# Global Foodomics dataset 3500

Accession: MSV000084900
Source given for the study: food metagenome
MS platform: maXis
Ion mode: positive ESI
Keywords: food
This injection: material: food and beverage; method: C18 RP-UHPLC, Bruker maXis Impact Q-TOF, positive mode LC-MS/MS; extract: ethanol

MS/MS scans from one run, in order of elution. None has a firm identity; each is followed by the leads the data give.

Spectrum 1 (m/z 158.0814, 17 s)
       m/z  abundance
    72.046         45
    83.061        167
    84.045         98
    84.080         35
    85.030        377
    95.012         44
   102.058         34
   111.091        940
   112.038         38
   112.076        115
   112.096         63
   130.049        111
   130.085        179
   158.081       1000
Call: Tentative composition C7H12NO3+. Another ion of the same compound would help confirm this.

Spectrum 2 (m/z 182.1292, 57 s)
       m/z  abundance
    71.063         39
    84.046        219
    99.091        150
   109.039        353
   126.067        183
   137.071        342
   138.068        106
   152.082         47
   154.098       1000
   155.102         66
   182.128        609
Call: Tentatively 2-(diethylamino)-4-methyl-1H-pyrimidin-6-one, CCN(CC)c1nc(C)cc(=O)[nH]1 (C9H15N3O, [M+H]+). Likely class: Organonitrogen compounds.
Ranked candidates for C9H15N3O [M+H]+: 2-(diethylamino)-4-methyl-1H-pyrimidin-6-one, CCN(CC)c1nc(C)cc(=O)[nH]1 0.51; something else 0.49
Annotated peaks: 182.128 = C9H16N3O+ (precursor); 154.098 = C7H12N3O+; 152.082 = C7H10N3O+; 137.071 = C7H9N2O+; 126.067 = C5H8N3O+; 109.039 = C5H5N2O+; 99.091 = C5H11N2+

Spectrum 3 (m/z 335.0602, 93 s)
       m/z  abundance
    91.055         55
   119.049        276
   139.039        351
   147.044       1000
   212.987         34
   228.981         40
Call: By mass alone: 139.039 C7H7O3+. Ranked ion formulas (unconfirmed): C16H13ClFN2O3+ 0.09. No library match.

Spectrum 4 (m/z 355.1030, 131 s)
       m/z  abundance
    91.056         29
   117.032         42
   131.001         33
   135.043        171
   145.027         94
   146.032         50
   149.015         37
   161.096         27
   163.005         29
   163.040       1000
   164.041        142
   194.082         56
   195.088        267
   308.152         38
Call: Tentative composition C16H19O9+. Another ion of the same compound would help confirm this.
Annotated peaks: 163.040 = C9H7O3+; 135.043 = C8H7O2+

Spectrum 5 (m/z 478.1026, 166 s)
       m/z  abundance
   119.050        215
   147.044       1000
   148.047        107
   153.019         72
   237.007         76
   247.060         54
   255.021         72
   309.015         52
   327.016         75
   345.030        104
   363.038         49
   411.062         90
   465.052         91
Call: Formula: undetermined. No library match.

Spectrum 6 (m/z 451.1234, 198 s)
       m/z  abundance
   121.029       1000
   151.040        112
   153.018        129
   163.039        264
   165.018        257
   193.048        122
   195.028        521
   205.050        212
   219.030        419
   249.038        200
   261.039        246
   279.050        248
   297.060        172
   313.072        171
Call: Tentatively 6C-glucosyl-2-hydroxynaringenin, O=C(CC(=O)c1c(O)cc(O)c(C2OC(CO)C(O)C(O)C2O)c1O)c1ccc(O)cc1 (C21H22O11, [M+H]+).
Ranked candidates for C21H22O11 [M+H]+: 6C-glucosyl-2-hydroxynaringenin, O=C(CC(=O)c1c(O)cc(O)c(C2OC(CO)C(O)C(O)C2O)c1O)c1ccc(O)cc1 0.56; O=C1CC(O)(c2ccc(O)cc2)Oc2c1c(O)cc(O)c2C1OC(CO)C(O)C(O)C1O 0.05; something else 0.39
Annotated peaks: 313.072 = C17H13O6+; 297.060 = C13H13O8+; 279.050 = C13H11O7+; 261.039 = C13H9O6+; 219.030 = C11H7O5+; 205.050 = C11H9O4+; 195.028 = C9H7O5+; 165.018 = C8H5O4+; 163.039 = C9H7O3+; 153.018 = C7H5O4+; 121.029 = C7H5O2+

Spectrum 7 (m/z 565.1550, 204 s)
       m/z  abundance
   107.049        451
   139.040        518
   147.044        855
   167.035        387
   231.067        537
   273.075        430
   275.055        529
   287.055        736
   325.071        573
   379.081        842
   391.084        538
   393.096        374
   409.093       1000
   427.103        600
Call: Ion formula C26H29O14+; adduct and structure open.

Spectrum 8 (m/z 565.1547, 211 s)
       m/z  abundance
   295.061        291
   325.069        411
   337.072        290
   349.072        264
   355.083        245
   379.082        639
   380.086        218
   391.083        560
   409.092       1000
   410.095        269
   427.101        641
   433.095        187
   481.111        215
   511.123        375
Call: Ion formula C26H29O14+; adduct and structure open. This scan alone may not settle the call.

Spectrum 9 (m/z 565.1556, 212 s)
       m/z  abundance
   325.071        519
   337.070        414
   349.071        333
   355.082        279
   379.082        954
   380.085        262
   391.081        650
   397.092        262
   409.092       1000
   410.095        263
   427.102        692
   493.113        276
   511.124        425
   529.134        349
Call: Ion formula C26H29O14+; adduct and structure open. Likely class: Flavonoids.
Annotated peaks: 529.134 = C26H25O12+; 511.124 = C26H23O11+; 493.113 = C26H21O10+; 427.102 = C22H19O9+; 397.092 = C21H17O8+; 355.082 = C19H15O7+; 337.070 = C19H13O6+; 325.071 = C18H13O6+

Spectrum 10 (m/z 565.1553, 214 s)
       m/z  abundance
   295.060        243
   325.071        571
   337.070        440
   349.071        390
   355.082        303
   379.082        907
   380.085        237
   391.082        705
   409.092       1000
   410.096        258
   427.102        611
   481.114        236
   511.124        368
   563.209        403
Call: Ion formula C26H29O14+; adduct and structure open.

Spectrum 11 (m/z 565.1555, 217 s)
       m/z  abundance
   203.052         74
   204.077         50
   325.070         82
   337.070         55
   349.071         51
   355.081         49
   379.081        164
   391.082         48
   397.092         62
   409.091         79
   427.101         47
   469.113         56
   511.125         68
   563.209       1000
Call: Ion formula C26H29O14+; adduct and structure open. This scan alone may not settle the call. Some main peaks are unassigned, so the spectrum may be mixed.

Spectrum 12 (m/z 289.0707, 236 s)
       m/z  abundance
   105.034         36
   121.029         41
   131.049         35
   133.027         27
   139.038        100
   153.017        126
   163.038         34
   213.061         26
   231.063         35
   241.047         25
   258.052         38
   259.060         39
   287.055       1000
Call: Likely calcium adduct ion: CaC9H17N2O6+.

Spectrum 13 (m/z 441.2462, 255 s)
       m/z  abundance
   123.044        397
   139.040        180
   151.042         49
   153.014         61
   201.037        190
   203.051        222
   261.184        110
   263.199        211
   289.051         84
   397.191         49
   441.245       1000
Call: Ion C21H38NaO8+, likely [M+Na]+ of C21H38O8; structure open. This scan alone may not settle the call.
Annotated peaks: 441.245 = C21H38NaO8+ (precursor); 263.199 = C15H28NaO2+; 201.037 = C6H10NaO6+; 139.040 = C7H7O3+; 123.044 = C7H7O2+

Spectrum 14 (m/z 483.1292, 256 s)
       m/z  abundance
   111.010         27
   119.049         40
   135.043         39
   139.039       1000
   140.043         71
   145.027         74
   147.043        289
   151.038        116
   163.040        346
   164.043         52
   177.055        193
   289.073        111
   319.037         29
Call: [M+H]+ of C25H22O10; a weak lead is Epigallocatechin-3-O-ferulate, COc1cc(C=CC(=O)OC2Cc3c(O)cc(O)cc3OC2c2cc(O)c(O)c(O)c2)ccc1O or something close to it. Likely class: Flavonoids.
Ranked candidates for C25H22O10 [M+H]+: Epigallocatechin-3-O-ferulate, COc1cc(C=CC(=O)OC2Cc3c(O)cc(O)cc3OC2c2cc(O)c(O)c(O)c2)ccc1O 0.36; something else 0.64
Annotated peaks: 177.055 = C10H9O3+; 163.040 = C9H7O3+; 151.038 = C8H7O3+; 139.039 = C7H7O3+; 119.049 = C8H7O+

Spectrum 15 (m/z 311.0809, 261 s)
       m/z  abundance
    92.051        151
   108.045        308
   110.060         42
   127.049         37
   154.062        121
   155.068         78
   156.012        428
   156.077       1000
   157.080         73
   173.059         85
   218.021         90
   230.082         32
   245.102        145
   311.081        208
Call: [M+H]+ of C12H14N4O4S, probably Sulfadimethoxine, COc1cc(NS(=O)(=O)c2ccc(N)cc2)nc(OC)n1. Likely class: Benzene and substituted derivatives.
Ranked candidates for C12H14N4O4S [M+H]+: Sulfadimethoxine, COc1cc(NS(=O)(=O)c2ccc(N)cc2)nc(OC)n1 0.79; sulphamoprine, COc1cc(OC)nc(NS(=O)(=O)c2ccc(N)cc2)n1 0.09; Sulfadoxine, COc1ncnc(NS(=O)(=O)c2ccc(N)cc2)c1OC 0.05; something else 0.07
Annotated peaks: 311.081 = C12H15N4O4S+ (precursor); 156.077 = C6H10N3O2+ from *Nc1cc(OC)nc(OC)n1; 156.012 = C6H6NO2S+ from *S(=O)(=O)c1ccc(N)cc1; 154.062 = C6H8N3O2+ from *Nc1cc(OC)nc(OC)n1; 110.060 = C6H8NO+; 108.045 = C6H6NO+

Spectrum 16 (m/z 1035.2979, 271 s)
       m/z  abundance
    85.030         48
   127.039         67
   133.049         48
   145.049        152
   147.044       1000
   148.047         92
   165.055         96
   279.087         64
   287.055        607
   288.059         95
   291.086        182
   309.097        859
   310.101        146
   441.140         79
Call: [M+H]+ of C47H54O26; a weak lead is CC1OC(OCC2OC(Oc3c(-c4ccc(O)cc4)oc4cc(O)cc(O)c4c3=O)C(OC(=O)C=Cc3ccc(O)cc3)C(OC3OCC(O)C(O)C3O)C2O)C(O)C(OC2OC(CO)C(O)C(O)C2O)C1O or something close to it.
Ranked candidates for C47H54O26 [M+H]+: CC1OC(OCC2OC(Oc3c(-c4ccc(O)cc4)oc4cc(O)cc(O)c4c3=O)C(OC(=O)C=Cc3ccc(O)cc3)C(OC3OCC(O)C(O)C3O)C2O)C(O)C(OC2OC(CO)C(O)C(O)C2O)C1O 0.40; CC1OC(OCC2OC(Oc3c(-c4ccc(O)cc4)oc4cc(O)cc(O)c4c3=O)C(OC(=O)C=Cc3ccc(O)cc3)C(OC3OC(CO)C(O)C(O)C3O)C2O)C(O)C(OC2OCC(O)C(O)C2O)C1O (in silico) 0.04; something else 0.56
Annotated peaks: 441.140 = C20H25O11+; 309.097 = C15H17O7+; 291.086 = C15H15O6+; 287.055 = C15H11O6+; 279.087 = C14H15O6+; 165.055 = C9H9O3+; 147.044 = C9H7O2+; 145.049 = C6H9O4+; 133.049 = C5H9O4+; 127.039 = C6H7O3+

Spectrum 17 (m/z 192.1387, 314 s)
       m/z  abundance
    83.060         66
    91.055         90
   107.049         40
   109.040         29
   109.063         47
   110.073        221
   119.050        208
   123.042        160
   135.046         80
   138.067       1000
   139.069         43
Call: Tentative composition C12H18NO+. Some main peaks are unassigned, so the spectrum may be mixed.

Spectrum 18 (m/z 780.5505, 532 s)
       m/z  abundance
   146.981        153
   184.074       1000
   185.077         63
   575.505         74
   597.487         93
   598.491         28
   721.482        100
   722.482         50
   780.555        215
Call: Tentative composition C42H80NNaO8P+. Likely class: Glycerophospholipids.
Annotated peaks: 780.555 = C42H80NNaO8P+ (precursor); 575.505 = C37H67O4+

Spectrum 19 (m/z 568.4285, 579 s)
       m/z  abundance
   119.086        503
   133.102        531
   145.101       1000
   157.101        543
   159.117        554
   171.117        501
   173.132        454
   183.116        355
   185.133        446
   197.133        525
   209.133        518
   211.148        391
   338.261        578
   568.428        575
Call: By mass alone: 171.117 C13H15+, 159.117 C12H15+, 157.101 C12H13+, 145.101 C11H13+, 133.102 C10H13+, 119.086 C9H11+. Ranked ion formulas (unconfirmed): C36H59NO2P+ 0.12. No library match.

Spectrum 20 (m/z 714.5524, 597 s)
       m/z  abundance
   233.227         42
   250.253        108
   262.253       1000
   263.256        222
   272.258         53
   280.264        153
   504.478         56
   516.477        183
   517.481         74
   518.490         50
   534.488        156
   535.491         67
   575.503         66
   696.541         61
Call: Tentatively the lipid HexCer 34:2;O3 (C40H75NO9, [M+H]+).
Annotated peaks: 696.541 = C40H74NO8+; 575.503 = C37H67O4+; 534.488 = C34H64NO3+; 516.477 = C34H62NO2+; 504.478 = C33H62NO2+; 280.264 = C18H34NO+; 272.258 = C16H34NO2+; 262.253 = C18H32N+; 250.253 = C17H32N+; 233.227 = C17H29+

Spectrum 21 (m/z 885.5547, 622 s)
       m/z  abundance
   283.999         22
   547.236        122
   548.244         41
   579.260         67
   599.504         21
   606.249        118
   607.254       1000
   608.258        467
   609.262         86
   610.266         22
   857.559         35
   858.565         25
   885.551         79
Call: Ion C55H73N4O6+, likely [M+H]+ of C55H72N4O6; structure open. Likely class: Tetrapyrroles and derivatives.
Ranked candidates for C55H72N4O6 [M+H]+: C=CC1=C(C)C2=NC1=CC1=NC(=C(CC)C1=CO)C=c1[nH]c3c(c1C)C(=O)C(C(=O)OC)C=3C1=NC(=C2)C(C)C1CCC(=O)OCC=C(C)CCCC(C)CCCC(C)CCCC(C)C 0.30; C=CC1=C(C)C2=NC1=CC1=NC(=CC3=NC4=C(C5=NC(=C2)C(C)C5CCC(=O)OCC=C(C)CCCC(C)CCCC(C)CCCC(C)C)C(O)(C(=O)OC)C(=O)C4=C3C)C(CC)=C1C 0.07; C=CC1=C2C=C3N=C(C=c4[nH]c5c(c4C)C(=O)C(C(=O)OC)C=5C4=NC(=CC(=N2)C1=CO)C(C)C4CCC(=O)OCC=C(C)CCCC(C)CCCC(C)CCCC(C)C)C(CC)=C3C 0.04; something else 0.59
Annotated peaks: 885.551 = C55H73N4O6+ (precursor); 607.254 = C35H35N4O6+; 606.249 = C35H34N4O6+•; 579.260 = C34H35N4O5+; 548.244 = C35H34NO5+

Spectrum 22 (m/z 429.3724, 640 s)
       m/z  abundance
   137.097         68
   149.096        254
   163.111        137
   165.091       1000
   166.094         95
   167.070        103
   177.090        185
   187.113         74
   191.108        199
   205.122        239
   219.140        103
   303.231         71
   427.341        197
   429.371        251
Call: Ion formula C29H49O2+; adduct and structure open. Likely class: Prenol lipids. This scan alone may not settle the call.
Ranked candidates for C29H48O2 [M+H]+: C=C(C)CCCC(C)CCCC(C)CCCC1(C)CCc2c(C)c(O)c(C)c(C)c2O1 0.30; C=C(C)C(CCC(C)CCCC(C)C)CCC1(C)CCc2c(C)c(O)c(C)c(C)c2O1 0.03; something else 0.67
Annotated peaks: 429.371 = C29H49O2+ (precursor); 205.122 = C13H17O2+; 191.108 = C12H15O2+; 177.090 = C11H13O2+; 165.091 = C10H13O2+; 149.096 = C10H13O+; 137.097 = C9H13O+

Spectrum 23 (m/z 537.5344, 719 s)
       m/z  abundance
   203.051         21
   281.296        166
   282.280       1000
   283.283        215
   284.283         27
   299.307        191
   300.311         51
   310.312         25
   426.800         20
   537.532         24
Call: [M+H]+ of C34H68N2O2; a weak lead is N-[2-(hexadecanoylamino)ethyl]hexadecanamide, CCCCCCCCCCCCCCCC(=O)NCCNC(=O)CCCCCCCCCCCCCCC or something close to it. Likely class: Fatty Acyls.
Ranked candidates for C34H68N2O2 [M+H]+: N-[2-(hexadecanoylamino)ethyl]hexadecanamide, CCCCCCCCCCCCCCCC(=O)NCCNC(=O)CCCCCCCCCCCCCCC 0.68; something else 0.32
Annotated peaks: 537.532 = C34H69N2O2+ (precursor); 299.307 = C18H39N2O+; 282.280 = C18H36NO+; 281.296 = C18H37N2+

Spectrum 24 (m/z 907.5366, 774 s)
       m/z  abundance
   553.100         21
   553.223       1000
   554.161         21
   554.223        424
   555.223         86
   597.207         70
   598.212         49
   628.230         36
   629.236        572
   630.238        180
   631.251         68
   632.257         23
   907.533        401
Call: Tentative composition C55H72N4NaO6+.
Ranked candidates for C55H72N4O6 [M+Na]+: Pheophytin-b, C=Cc1c(C)c2cc3nc(c4c5[nH]c(cc6nc(cc1[nH]2)C(C=O)=C6CC)c(C)c5C(=O)C4C(=O)OC)C(CCC(=O)OCC=C(C)CCCC(C)CCCC(C)CCCC(C)C)C3C 0.12; something else 0.88
Annotated peaks: 907.533 = C55H72N4NaO6+ (precursor); 629.236 = C35H34N4NaO6+

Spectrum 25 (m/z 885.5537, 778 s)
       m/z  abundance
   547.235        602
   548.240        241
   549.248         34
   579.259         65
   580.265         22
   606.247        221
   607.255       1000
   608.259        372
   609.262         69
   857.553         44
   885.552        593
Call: Ion C55H73N4O6+, likely [M+H]+ of C55H72N4O6; structure open. Likely class: Tetrapyrroles and derivatives.
Ranked candidates for C55H72N4O6 [M+H]+: C=CC1=C(C)C2=NC1=CC1=NC(=C(CC)C1=CO)C=c1[nH]c3c(c1C)C(=O)C(C(=O)OC)C=3C1=NC(=C2)C(C)C1CCC(=O)OCC=C(C)CCCC(C)CCCC(C)CCCC(C)C 0.30; C=CC1=C(C)C2=NC1=CC1=NC(=CC3=NC4=C(C5=NC(=C2)C(C)C5CCC(=O)OCC=C(C)CCCC(C)CCCC(C)CCCC(C)C)C(O)(C(=O)OC)C(=O)C4=C3C)C(CC)=C1C 0.07; C=CC1=C2C=C3N=C(C=c4[nH]c5c(c4C)C(=O)C(C(=O)OC)C=5C4=NC(=CC(=N2)C1=CO)C(C)C4CCC(=O)OCC=C(C)CCCC(C)CCCC(C)CCCC(C)C)C(CC)=C3C 0.04; something else 0.59
Annotated peaks: 885.552 = C55H73N4O6+ (precursor); 607.255 = C35H35N4O6+; 606.247 = C35H34N4O6+•; 579.259 = C34H35N4O5+; 547.235 = C33H31N4O4+
